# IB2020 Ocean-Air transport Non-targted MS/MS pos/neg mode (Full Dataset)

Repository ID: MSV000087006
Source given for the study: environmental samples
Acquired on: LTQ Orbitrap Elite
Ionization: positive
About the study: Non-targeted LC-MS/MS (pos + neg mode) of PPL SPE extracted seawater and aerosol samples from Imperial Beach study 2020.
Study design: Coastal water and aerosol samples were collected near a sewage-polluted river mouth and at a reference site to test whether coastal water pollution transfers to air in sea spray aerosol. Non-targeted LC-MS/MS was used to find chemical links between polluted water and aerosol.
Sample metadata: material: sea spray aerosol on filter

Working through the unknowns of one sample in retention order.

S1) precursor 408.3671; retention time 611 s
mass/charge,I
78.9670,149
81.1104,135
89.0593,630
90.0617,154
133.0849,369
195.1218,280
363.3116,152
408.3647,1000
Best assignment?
Ion C22H50NO5+, likely [M+NH4]+ of C22H46O5; structure open.
Assigned peaks: 195.1218: C8H19O5+ | 408.3647: C22H50NO5+ (precursor)
Ranked candidates for C22H46O5 [M+NH4]+: 2-[2-[2-(2-tetradecoxyethoxy)ethoxy]ethoxy]ethanol, CCCCCCCCCCCCCCOCCOCCOCCOCCO, p=0.52 | none of these, p=0.48

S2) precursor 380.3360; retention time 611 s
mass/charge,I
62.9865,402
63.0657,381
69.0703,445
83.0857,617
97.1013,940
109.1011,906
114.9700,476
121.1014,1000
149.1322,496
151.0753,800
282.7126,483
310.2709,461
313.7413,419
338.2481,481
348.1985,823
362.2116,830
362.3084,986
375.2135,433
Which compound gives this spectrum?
Ion formula probably C20H46NO5+. This ion alone may not settle the call.

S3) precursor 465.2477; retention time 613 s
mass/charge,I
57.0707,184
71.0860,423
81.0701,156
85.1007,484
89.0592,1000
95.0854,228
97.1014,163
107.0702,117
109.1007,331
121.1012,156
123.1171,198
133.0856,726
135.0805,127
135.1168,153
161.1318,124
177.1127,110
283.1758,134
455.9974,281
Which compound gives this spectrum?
Ion formula probably C25H37O8+.
Assigned peaks: 71.0860: C5H11+ | 81.0701: C6H9+ | 85.1007: C6H13+ | 89.0592: C4H9O2+ | 95.0854: C7H11+ | 97.1014: C7H13+ | 107.0702: C4H11O3+ | 109.1007: C8H13+ | 121.1012: C9H13+ | 123.1171: C9H15+ | 133.0856: C6H13O3+ | 135.0805: C9H11O+ | 135.1168: C10H15+ | 161.1318: C12H17+
